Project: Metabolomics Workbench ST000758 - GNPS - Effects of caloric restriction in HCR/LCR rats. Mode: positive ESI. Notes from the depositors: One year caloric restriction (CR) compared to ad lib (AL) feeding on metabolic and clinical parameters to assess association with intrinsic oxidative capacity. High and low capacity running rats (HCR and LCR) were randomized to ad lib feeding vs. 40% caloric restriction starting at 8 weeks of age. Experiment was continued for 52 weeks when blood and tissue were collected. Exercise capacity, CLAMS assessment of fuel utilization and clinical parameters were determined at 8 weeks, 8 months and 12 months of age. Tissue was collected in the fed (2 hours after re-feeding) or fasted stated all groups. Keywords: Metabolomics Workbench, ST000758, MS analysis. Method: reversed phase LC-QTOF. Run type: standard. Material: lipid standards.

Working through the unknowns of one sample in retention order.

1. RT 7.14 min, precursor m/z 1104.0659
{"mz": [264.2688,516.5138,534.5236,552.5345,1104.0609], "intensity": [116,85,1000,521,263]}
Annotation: Tentative composition C70H139N2O6+. Some main peaks are unassigned, so the spectrum may be mixed.

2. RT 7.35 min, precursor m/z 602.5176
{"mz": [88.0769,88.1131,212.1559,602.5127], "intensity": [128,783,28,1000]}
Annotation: Tentative composition C38H68NO4+. A better scan would help confirm this. Estimated probability 0.63.

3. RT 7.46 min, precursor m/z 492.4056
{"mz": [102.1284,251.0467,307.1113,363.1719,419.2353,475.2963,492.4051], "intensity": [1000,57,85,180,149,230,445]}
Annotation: Fragments with one fitting formula: 102.1284 C6H16N+. Tentative formulas, best first: C30H54NO4+, score 0.35. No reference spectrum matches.

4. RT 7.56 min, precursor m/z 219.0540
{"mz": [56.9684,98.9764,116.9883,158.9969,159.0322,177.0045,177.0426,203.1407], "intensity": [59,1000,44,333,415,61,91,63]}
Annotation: Likely metal adduct ion. Estimated probability 0.60.

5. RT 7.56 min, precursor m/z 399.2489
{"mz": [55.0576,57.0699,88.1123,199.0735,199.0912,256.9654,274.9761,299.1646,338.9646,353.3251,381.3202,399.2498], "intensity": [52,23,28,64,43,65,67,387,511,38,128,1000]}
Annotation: Tentative composition C18H40O7P+. This spectrum alone may not be enough to confirm it.

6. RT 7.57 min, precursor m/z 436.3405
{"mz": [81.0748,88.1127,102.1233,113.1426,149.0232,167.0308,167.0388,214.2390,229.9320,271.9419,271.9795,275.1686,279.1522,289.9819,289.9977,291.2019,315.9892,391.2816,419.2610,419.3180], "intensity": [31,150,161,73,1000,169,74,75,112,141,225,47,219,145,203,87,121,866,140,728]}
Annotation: The ion is C26H46NO4+. A better scan would help confirm this.

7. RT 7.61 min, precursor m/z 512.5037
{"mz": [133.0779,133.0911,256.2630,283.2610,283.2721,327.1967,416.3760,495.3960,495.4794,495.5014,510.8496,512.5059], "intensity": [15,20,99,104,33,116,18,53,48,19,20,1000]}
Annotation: Tentative composition C32H66NO3+. A better scan would help confirm this.

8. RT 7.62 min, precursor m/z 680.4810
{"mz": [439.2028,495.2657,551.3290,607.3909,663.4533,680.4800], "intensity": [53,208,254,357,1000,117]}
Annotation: Likely Tris(2,4-di-tert-butylphenyl)phosphate, CC(C)(C)c1ccc(OP(=O)(Oc2ccc(C(C)(C)C)cc2C(C)(C)C)Oc2ccc(C(C)(C)C)cc2C(C)(C)C)c(C(C)(C)C)c1 or a close isomer (C42H63O4P, [M+NH4]+). Class: Organic phosphoric acids and derivatives. Estimated probability 0.78.
Possible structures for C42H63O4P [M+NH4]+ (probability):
- Tris(2,4-di-tert-butylphenyl)phosphate, CC(C)(C)c1ccc(OP(=O)(Oc2ccc(C(C)(C)C)cc2C(C)(C)C)Oc2ccc(C(C)(C)C)cc2C(C)(C)C)c(C(C)(C)C)c1: 36%
- tris(3,5-ditert-butylphenyl) phosphate, CC(C)(C)c1cc(OP(=O)(Oc2cc(C(C)(C)C)cc(C(C)(C)C)c2)Oc2cc(C(C)(C)C)cc(C(C)(C)C)c2)cc(C(C)(C)C)c1: 4%
- none of these: 60%
Annotated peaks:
- 439.2028: C26H32O4P+
- 495.2657: C30H40O4P+
- 551.3290: C34H48O4P+
- 607.3909: C38H56O4P+ (C4H11N lost)
- 663.4533: C42H64O4P+ (NH3 lost)
- 680.4800: C42H67NO4P+ precursor

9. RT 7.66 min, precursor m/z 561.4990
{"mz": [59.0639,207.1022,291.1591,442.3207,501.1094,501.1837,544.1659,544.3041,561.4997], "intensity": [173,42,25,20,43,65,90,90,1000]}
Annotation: The ion is C35H65N2O3+. This ion alone may not settle the call.

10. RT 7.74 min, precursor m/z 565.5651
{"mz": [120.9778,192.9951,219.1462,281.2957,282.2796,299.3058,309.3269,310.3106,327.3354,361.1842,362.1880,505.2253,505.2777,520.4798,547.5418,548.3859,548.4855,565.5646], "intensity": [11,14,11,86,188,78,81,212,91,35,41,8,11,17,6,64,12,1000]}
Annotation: Tentative composition C36H73N2O2+. A better scan would help confirm this. Estimated probability 0.70.
Possible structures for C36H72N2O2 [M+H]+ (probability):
- N-[2-(hexadecanoylamino)ethyl]octadecanamide, CCCCCCCCCCCCCCCCCC(=O)NCCNC(=O)CCCCCCCCCCCCCCC: 25%
- N-[4-(hexadecanoylamino)butyl]hexadecanamide, CCCCCCCCCCCCCCCC(=O)NCCCCNC(=O)CCCCCCCCCCCCCCC: 9%
- none of these: 66%
Annotated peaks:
- 281.2957: C18H37N2+
- 282.2796: C18H36NO+
- 299.3058: C18H39N2O+
- 309.3269: C20H41N2+
- 310.3106: C20H40NO+
- 565.5646: C36H73N2O2+ precursor

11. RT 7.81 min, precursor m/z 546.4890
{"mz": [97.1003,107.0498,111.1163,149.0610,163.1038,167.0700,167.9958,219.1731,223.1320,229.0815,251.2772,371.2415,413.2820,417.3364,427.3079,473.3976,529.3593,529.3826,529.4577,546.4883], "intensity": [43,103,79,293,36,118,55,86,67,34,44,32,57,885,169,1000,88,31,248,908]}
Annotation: Likely formula C35H60O3 ([M+NH4]+, ion C35H64NO3+). Estimated probability 0.74.
Possible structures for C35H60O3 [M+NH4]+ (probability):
- CCCCCCCCC=CCCCCCCCCOC(=O)CCc1cc(C(C)(C)C)c(O)c(C(C)(C)C)c1: 47%
- none of these: 53%
Annotated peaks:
- 107.0498: C7H7O+
- 111.1163: C8H15+
- 149.0610: C9H9O2+
- 167.0700: C9H11O3+
- 223.1320: C13H19O3+
- 417.3364: C27H45O3+
- 473.3976: C31H53O3+ (C4H11N lost)
- 546.4883: C35H64NO3+ precursor

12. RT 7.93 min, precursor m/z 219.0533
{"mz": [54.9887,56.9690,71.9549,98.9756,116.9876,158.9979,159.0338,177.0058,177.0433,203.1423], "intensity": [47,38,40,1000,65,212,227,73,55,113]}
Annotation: Likely metal adduct ion. Estimated probability 0.60.

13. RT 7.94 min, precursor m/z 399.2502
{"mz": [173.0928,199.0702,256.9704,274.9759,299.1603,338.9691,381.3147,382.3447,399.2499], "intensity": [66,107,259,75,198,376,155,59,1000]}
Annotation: Tentative composition C18H40O7P+. A better scan would help confirm this.

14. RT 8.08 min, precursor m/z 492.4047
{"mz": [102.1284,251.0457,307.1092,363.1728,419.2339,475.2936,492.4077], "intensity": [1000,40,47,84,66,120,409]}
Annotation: Fragments with one fitting formula: 102.1284 C6H16N+. Tentative formulas, best first: C30H54NO4+, score 0.34. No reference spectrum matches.

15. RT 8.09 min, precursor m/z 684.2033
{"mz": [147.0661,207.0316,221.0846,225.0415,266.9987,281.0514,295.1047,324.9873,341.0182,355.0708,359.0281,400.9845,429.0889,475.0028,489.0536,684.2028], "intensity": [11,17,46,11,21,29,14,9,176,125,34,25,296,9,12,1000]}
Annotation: Likely siloxane background ion. Estimated probability 0.95.

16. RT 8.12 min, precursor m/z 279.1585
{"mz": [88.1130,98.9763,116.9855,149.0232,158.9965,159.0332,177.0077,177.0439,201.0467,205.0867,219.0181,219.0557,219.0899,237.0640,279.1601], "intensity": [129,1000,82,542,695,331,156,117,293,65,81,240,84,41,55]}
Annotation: Likely calcium adduct ion: CaC10H27N2O4+. Estimated probability 0.73.
